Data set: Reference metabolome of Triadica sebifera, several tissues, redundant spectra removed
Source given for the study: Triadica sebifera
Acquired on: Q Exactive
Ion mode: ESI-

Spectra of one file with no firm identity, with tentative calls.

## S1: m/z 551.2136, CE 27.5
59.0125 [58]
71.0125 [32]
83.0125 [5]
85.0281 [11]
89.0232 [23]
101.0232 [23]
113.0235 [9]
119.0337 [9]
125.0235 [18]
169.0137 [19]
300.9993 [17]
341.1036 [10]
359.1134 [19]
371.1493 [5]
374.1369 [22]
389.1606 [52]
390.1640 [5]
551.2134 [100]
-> Tentative composition C27H35O12-. This spectrum alone may not be enough to confirm it.

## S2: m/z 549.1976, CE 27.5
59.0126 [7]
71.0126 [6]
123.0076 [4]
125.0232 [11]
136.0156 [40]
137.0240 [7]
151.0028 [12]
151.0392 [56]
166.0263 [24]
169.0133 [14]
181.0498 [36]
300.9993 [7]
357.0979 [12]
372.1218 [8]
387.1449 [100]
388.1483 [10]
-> Neutral losses: C6H10O5 to 387.1449. Fragments with one fitting formula: 166.0263 C6H4N3O3-.

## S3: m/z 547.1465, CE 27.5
59.0125 [17]
71.0125 [8]
89.0233 [5]
101.0233 [5]
125.0233 [9]
169.0134 [12]
217.0145 [5]
227.0346 [55] C13H7O4-
246.0170 [9]
247.0247 [19] C12H7O6-
255.0297 [85]
256.0352 [10]
284.0327 [100] C15H8O6-•
285.0399 [32] C15H9O6-
300.9980 [4]
489.1035 [26] C23H21O12-
529.1362 [8] C26H25O12-
547.1461 [90] precursor
-> C26H27O13-; most likely C26H28O13 as [M-H]-. No structure assigned. Confidence 0.78.

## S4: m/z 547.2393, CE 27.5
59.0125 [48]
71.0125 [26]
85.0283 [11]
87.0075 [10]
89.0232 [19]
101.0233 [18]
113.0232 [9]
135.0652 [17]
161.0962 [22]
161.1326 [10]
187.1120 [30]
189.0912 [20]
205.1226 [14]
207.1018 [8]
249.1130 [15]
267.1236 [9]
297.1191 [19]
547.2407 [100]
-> Unassigned.

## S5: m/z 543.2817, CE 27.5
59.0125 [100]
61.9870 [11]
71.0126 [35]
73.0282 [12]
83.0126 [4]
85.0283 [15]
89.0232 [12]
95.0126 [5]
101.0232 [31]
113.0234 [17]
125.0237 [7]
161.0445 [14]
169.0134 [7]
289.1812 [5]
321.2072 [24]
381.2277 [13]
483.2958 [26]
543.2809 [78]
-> Tentative composition C27H43O11-. This spectrum alone may not be enough to confirm it.

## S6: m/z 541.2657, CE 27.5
59.0125 [13]
71.0126 [5]
303.1966 [32] C19H27O3-
329.1755 [7] C20H25O4-
361.2021 [5] C21H29O5-
379.2126 [100] C21H31O6-
380.2164 [11]
541.2671 [8] precursor
-> C27H41O11-; most likely C27H42O11 as [M-H]-. No structure assigned. Confidence 0.83.

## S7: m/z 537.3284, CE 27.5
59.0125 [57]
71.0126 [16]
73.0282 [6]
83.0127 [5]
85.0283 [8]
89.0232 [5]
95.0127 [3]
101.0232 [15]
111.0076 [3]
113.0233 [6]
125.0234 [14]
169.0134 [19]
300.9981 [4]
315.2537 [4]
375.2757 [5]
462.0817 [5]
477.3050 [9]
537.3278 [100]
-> Ranked ion formulas (unconfirmed): C27H45N4O7- (87% of fragment height).

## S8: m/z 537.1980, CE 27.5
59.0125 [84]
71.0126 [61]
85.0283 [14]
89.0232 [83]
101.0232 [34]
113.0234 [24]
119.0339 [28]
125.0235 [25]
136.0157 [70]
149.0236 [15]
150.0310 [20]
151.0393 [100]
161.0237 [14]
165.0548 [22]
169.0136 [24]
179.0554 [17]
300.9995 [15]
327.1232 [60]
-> Fragments with one fitting formula: 150.0310 C6H4N3O2-.

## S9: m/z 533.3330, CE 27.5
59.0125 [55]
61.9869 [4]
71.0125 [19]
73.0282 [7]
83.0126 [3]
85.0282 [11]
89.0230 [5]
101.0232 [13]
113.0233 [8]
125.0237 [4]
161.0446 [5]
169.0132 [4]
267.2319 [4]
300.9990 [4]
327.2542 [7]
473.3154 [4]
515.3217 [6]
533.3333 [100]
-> Ranked ion formulas (unconfirmed): C28H45N4O6- (88% of fragment height).

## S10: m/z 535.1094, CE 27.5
59.0124 [5]
71.0124 [8]
107.0128 [11]
111.0081 [7] C5H3O3-
119.0488 [5]
123.0077 [10]
125.0234 [75]
151.0027 [7]
169.0135 [100] C7H5O5-
170.0174 [6]
190.9982 [21]
206.0214 [26] C10H6O5-•
207.0288 [16]
221.0453 [16] C11H9O5-
241.0348 [5] C10H9O7-
300.9987 [6]
313.0567 [86] C13H13O9-
535.1081 [43] precursor
-> C24H23O14-; most likely C24H24O14 as [M-H]-. No structure assigned. Confidence 0.81.

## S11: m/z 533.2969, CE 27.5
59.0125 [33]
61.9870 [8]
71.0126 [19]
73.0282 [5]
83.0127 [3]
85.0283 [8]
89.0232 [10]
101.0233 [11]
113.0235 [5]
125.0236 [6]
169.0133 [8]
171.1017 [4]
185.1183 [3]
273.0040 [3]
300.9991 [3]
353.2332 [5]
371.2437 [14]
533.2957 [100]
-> Neutral losses: C6H10O5 to 371.2437, C6H12O6 to 353.2332.

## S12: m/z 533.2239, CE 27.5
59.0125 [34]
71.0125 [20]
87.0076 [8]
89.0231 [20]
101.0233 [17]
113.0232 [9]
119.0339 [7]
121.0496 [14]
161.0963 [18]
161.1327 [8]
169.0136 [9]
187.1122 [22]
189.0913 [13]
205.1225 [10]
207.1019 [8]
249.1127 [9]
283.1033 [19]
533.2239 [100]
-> No annotation.

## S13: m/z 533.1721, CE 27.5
85.0283 [8]
191.0554 [100] C7H11O6-
-> Tentative composition C19H33O17-. Confidence 0.82.

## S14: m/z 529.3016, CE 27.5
59.0125 [9]
71.0125 [5]
89.0232 [6]
101.0232 [7]
195.1384 [8] C12H19O2-
223.1335 [6] C13H19O3-
253.0928 [30] C9H17O8-
275.2015 [5] C18H27O2-
293.2123 [100] C18H29O3-
294.2155 [9]
-> A weak lead: MGMG 18:3;O, C27H46O10, [M-H]-. Confidence 0.59.

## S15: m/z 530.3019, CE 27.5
59.0125 [5]
78.9577 [19]
224.0690 [8]
255.2327 [100] C16H31O2-
256.2365 [10]
480.3098 [55]
481.3137 [9]
-> Likely the lipid LPC 16:0 (C24H50NO7P, [M+Cl]-). Confidence 0.85.

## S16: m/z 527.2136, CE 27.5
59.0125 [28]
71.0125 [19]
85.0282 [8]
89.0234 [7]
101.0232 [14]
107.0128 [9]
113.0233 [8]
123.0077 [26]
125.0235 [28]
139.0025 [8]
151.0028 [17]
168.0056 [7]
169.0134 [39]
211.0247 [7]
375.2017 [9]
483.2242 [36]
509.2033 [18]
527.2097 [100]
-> Neutral losses: H2O to 509.2033, CO2 to 483.2242.

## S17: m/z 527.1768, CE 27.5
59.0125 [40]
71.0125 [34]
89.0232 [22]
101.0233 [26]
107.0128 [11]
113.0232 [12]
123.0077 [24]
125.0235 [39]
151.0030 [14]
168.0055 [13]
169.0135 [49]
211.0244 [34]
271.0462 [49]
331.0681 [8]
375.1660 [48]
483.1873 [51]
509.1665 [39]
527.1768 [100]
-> Neutral losses: H2O to 509.1665, CO2 to 483.1873.

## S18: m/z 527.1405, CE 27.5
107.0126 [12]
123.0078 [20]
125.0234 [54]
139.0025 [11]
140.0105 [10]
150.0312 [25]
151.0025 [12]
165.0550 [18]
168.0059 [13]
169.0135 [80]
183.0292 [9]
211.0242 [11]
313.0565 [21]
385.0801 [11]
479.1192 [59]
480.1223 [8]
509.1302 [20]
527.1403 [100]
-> Ranked ion formulas (unconfirmed): C22H22F3N4O8- (100% of fragment height). Neutral losses: H2O to 509.1302. Fragments with one fitting formula: 150.0312 C6H4N3O2-.

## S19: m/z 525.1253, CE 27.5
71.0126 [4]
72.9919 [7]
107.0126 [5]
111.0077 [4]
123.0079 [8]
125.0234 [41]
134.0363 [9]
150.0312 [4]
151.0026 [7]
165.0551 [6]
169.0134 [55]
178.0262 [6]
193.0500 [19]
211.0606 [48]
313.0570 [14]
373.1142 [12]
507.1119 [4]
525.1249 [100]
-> Ranked ion formulas (unconfirmed): C16H25N6O12S- (93% of fragment height). Fragments with one fitting formula: 150.0312 C6H4N3O2-.

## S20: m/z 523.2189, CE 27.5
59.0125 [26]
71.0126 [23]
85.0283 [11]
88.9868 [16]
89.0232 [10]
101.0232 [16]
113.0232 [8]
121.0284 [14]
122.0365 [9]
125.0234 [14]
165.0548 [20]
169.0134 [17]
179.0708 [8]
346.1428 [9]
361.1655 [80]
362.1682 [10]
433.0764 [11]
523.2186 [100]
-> Neutral losses: C6H10O5 to 361.1655. Fragments with one fitting formula: 122.0365 C5H4N3O-.

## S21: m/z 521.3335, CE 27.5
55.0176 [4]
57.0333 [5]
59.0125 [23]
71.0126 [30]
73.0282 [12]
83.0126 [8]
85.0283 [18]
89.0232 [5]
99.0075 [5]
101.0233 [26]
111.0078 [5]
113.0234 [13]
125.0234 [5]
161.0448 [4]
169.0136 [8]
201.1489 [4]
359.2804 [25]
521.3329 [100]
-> Ranked ion formulas (unconfirmed): C27H45N4O6- (97% of fragment height). Neutral losses: C6H10O5 to 359.2804.

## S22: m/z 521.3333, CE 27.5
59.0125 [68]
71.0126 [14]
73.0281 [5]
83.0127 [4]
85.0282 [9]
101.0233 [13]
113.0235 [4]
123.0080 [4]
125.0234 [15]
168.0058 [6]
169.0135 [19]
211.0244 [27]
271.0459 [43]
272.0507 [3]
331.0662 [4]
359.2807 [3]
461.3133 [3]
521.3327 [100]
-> C26H49O10-; most likely C26H50O10 as [M-H]-. No structure assigned.

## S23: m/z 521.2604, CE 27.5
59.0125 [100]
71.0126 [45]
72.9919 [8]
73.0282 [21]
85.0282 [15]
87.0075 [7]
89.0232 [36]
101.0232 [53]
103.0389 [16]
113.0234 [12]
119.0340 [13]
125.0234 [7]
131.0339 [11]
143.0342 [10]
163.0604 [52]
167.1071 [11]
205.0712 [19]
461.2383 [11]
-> Tentative composition C24H41O12-. This spectrum alone may not be enough to confirm it.

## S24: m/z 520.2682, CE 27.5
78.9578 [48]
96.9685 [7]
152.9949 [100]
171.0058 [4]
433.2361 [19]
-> Tentative composition C24H43NO9P-. This spectrum alone may not be enough to confirm it.

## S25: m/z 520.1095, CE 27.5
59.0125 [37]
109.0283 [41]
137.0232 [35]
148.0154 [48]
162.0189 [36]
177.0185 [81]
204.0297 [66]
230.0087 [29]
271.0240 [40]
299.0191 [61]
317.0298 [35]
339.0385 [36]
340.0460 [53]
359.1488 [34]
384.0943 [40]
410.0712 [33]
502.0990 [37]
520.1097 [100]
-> C23H22NO13-; most likely C23H23NO13 as [M-H]-. No structure assigned.
